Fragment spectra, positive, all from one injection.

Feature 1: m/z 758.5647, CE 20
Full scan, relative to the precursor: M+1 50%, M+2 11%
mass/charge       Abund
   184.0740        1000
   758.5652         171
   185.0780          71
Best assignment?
Tentatively the lipid PC 34:2 (C42H80NO8P, [M+H]+). Estimated probability 0.54. tR 250 s.

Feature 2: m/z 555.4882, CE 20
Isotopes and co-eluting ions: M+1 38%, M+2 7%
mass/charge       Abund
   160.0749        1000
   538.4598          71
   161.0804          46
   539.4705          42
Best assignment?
Ranked ion formulas (unconfirmed): C33H67N2O2S+ (84% of fragment height). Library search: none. tR 261 s.

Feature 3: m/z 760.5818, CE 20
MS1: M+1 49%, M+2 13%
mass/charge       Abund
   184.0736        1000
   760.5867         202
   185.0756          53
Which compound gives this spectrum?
Probably PC 34:1, C42H82NO8P, as [M+H]+. Estimated probability 0.87. tR 269 s.
Annotated peaks: 760.5867 C42H83NO8P+ precursor; 184.0736 C5H15NO4P+

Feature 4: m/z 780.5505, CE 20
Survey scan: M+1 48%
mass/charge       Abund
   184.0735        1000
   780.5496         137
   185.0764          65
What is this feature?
Likely formula C44H78NO8P ([M+H]+, ion C44H79NO8P+). Estimated probability 0.86. tR 237 s.
Annotated peaks: 780.5496 C44H79NO8P+ precursor; 184.0735 C5H15NO4P+

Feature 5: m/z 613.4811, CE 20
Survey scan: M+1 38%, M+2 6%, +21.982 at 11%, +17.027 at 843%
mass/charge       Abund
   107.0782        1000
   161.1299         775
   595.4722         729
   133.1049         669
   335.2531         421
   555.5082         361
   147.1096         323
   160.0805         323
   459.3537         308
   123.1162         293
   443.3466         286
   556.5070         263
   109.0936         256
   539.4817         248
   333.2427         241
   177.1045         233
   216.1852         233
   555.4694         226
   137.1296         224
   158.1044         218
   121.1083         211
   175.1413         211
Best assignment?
Tentative composition C39H65O5+. This ion alone may not settle the call. Some main peaks are unassigned, so the spectrum may be mixed. tR 261 s.

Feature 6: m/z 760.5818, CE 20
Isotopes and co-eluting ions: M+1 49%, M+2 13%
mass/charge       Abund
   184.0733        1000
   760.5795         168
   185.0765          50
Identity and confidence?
Likely formula C42H82NO8P ([M+H]+, ion C42H83NO8P+). Likely class: Glycerophospholipids. Estimated probability 0.82. tR 268 s.
Annotated peaks: 760.5795 C42H83NO8P+ precursor; 184.0733 C5H15NO4P+

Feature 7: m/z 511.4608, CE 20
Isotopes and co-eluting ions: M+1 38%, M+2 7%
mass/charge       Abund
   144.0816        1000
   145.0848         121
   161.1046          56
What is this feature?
Likely tryptamine-C24:0, CCCCCCCCCCCCCCCCCCCCCCCC(=O)NCCc1c[nH]c2ccccc12 or a close isomer (C34H58N2O, [M+H]+). Likely class: Indoles and derivatives. Estimated probability 0.73. tR 266 s.
Ranked candidates for C34H58N2O [M+H]+: tryptamine-C24:0, CCCCCCCCCCCCCCCCCCCCCCCC(=O)NCCc1c[nH]c2ccccc12, p=0.73; something else, p=0.27
Annotated peaks: 144.0816 C10H10N+

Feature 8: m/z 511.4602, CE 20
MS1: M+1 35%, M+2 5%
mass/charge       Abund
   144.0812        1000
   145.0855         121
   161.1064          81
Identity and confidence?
Likely tryptamine-C24:0, CCCCCCCCCCCCCCCCCCCCCCCC(=O)NCCc1c[nH]c2ccccc12 or a close isomer (C34H58N2O, [M+H]+). Likely class: Indoles and derivatives. Estimated probability 0.73. tR 268 s.
Ranked candidates for C34H58N2O [M+H]+: tryptamine-C24:0, CCCCCCCCCCCCCCCCCCCCCCCC(=O)NCCc1c[nH]c2ccccc12, p=0.73; something else, p=0.27
Annotated peaks: 161.1064 C10H13N2+; 144.0812 C10H10N+

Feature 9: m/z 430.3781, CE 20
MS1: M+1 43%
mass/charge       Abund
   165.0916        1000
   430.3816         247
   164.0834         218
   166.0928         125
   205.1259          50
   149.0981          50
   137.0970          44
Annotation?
Tentative composition C29H49O2+. What was isolated is the M+1 isotope of that ion. Estimated probability 0.87. tR 263 s.

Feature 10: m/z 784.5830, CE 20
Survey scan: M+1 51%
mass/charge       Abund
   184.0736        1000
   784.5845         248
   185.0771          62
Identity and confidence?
Likely formula C44H82NO8P ([M+H]+, ion C44H83NO8P+). Likely class: Glycerophospholipids. Estimated probability 0.82. tR 266 s.
Annotated peaks: 784.5845 C44H83NO8P+ precursor; 184.0736 C5H15NO4P+

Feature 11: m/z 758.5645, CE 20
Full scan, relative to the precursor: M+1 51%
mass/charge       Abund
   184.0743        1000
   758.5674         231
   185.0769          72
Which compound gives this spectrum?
Tentatively the lipid PC 34:2 (C42H80NO8P, [M+H]+). Estimated probability 0.54. tR 256 s.

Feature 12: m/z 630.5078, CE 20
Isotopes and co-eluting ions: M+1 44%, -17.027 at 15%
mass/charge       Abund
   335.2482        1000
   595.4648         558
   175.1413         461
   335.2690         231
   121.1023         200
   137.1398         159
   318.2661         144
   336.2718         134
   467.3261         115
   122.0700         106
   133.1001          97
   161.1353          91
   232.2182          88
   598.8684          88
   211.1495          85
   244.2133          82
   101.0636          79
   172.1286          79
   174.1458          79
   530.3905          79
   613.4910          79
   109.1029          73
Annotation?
Tentative composition C39H68NO5+. Estimated probability 0.52. tR 263 s.
Annotated peaks: 318.2661 C17H36NO4+; 211.1495 C16H19+; 133.1001 C10H13+; 109.1029 C8H13+

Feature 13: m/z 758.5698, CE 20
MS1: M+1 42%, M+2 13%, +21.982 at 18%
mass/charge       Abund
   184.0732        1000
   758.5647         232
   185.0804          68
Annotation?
Tentatively the lipid PC 34:2 (C42H80NO8P, [M+H]+). Estimated probability 0.54. tR 248 s.
Annotated peaks: 758.5647 C42H81NO8P+ precursor; 185.0804 C9H13O4+; 184.0732 C5H15NO4P+

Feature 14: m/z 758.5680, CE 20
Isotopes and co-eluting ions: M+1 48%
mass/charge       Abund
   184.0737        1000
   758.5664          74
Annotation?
Tentatively the lipid PC 34:2 (C42H80NO8P, [M+H]+). Estimated probability 0.54. tR 265 s.
Annotated peaks: 758.5664 C42H81NO8P+ precursor; 184.0737 C5H15NO4P+

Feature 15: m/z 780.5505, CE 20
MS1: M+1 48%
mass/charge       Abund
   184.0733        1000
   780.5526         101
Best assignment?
Likely formula C44H78NO8P ([M+H]+, ion C44H79NO8P+). Likely class: Glycerophospholipids. A better scan would help confirm this. Estimated probability 0.80. tR 238 s.
Annotated peaks: 780.5526 C44H79NO8P+ precursor; 184.0733 C5H15NO4P+

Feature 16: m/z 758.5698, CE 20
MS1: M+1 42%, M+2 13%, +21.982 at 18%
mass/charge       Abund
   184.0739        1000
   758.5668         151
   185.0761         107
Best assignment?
Likely formula C42H80NO8P ([M+H]+, ion C42H81NO8P+). Likely class: Glycerophospholipids. Estimated probability 0.82. tR 248 s.

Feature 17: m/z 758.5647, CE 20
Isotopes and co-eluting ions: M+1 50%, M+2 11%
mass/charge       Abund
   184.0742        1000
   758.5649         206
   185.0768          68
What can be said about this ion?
Tentatively the lipid PC 34:2 (C42H80NO8P, [M+H]+). Estimated probability 0.54. tR 250 s.

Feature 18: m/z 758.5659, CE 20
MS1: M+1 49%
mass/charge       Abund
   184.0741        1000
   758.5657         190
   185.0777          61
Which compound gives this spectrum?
Tentatively the lipid PC 34:2 (C42H80NO8P, [M+H]+). Estimated probability 0.54. tR 255 s.

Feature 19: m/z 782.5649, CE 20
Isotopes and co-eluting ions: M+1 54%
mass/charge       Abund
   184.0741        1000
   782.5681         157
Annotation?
Likely formula C44H80NO8P ([M+H]+, ion C44H81NO8P+). Estimated probability 0.82. tR 252 s.

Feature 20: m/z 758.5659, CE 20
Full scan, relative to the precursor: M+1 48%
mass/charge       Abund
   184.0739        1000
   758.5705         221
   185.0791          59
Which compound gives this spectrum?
Tentatively the lipid PC 34:2 (C42H80NO8P, [M+H]+). Estimated probability 0.54. tR 258 s.

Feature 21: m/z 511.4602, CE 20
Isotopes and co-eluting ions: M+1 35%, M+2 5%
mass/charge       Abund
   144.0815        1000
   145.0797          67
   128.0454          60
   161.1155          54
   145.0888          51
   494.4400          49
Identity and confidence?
Likely tryptamine-C24:0, CCCCCCCCCCCCCCCCCCCCCCCC(=O)NCCc1c[nH]c2ccccc12 or a close isomer (C34H58N2O, [M+H]+). Estimated probability 0.72. tR 267 s.
Ranked candidates for C34H58N2O [M+H]+: tryptamine-C24:0, CCCCCCCCCCCCCCCCCCCCCCCC(=O)NCCc1c[nH]c2ccccc12, p=0.72; something else, p=0.28
Annotated peaks: 494.4400 C34H56NO+ loss of NH3; 144.0815 C10H10N+

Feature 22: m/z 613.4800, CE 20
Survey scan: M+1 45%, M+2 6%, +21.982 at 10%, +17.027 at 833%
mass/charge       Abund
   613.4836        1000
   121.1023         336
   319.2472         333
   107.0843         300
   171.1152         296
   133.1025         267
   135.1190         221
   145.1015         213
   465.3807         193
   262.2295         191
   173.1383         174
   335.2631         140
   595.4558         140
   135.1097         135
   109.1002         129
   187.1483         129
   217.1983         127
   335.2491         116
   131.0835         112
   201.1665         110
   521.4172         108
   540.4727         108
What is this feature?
Tentative composition C39H65O5+. This ion alone may not settle the call. tR 259 s.

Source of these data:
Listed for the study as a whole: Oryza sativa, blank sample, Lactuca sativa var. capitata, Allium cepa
MS platform: Waters Xevo G2 Q-Tof
Sample: tissue: fruit storage parenchyma(fruit flesh); organism: Actinidia deliciosa
Title: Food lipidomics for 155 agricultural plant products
